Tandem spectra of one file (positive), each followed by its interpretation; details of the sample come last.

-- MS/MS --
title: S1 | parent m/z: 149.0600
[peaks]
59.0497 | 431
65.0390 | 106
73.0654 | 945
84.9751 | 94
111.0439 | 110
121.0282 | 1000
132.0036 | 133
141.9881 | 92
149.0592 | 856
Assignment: Likely formula C9H8O2 ([M+H]+, ion C9H9O2+). Elutes at 7.5 min.

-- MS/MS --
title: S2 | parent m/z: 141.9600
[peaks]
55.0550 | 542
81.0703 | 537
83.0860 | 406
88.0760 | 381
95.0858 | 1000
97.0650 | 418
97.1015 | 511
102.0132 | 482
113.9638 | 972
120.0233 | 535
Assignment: No formula scored well. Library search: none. Elutes at 7.5 min.

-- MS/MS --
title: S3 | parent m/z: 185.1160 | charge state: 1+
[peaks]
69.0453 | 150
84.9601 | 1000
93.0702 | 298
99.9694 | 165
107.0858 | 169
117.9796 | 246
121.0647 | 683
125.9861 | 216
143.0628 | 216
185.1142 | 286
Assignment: Composition C10H17O3+; not identified further. A better scan would help confirm this. Much of the strong signal is not assigned to this ion. Elutes at 7.4 min.

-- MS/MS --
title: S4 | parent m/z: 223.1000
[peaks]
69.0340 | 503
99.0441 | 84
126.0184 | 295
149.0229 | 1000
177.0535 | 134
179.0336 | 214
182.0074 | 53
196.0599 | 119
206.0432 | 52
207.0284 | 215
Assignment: No formula scored well. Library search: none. Elutes at 7.5 min.

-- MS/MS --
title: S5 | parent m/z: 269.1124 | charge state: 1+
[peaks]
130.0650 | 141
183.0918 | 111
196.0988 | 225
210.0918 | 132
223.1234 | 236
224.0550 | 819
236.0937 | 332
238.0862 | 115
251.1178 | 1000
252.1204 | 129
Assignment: Best ion formula, uncertain: C12H17N2O5+. A better scan would help confirm this. Elutes at 7.4 min.

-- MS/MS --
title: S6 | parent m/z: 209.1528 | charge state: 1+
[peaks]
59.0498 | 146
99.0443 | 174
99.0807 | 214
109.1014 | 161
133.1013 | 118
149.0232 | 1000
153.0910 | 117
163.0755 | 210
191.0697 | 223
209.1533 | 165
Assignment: Composition C13H21O2+; not identified further. Much of the strong signal is not assigned to this ion. Elutes at 7.4 min.

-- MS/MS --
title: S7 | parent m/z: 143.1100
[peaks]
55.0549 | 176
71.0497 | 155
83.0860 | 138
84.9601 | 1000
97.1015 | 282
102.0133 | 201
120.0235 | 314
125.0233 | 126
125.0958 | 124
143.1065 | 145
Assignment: No formula scored well. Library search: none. Elutes at 7.5 min.

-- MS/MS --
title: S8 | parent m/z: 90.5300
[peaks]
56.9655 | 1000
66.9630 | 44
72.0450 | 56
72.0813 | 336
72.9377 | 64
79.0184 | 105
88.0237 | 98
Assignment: No formula scored well. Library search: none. Elutes at 7.5 min.

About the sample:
Listed for the study as a whole: Bacteria, Fungi
Acquired on: Q Exactive Plus
Preparation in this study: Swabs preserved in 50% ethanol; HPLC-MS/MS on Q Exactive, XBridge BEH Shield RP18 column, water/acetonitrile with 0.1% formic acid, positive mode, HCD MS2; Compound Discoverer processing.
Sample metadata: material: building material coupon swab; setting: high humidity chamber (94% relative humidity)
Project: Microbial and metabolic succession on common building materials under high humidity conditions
Keywords: metabolomics, built environment
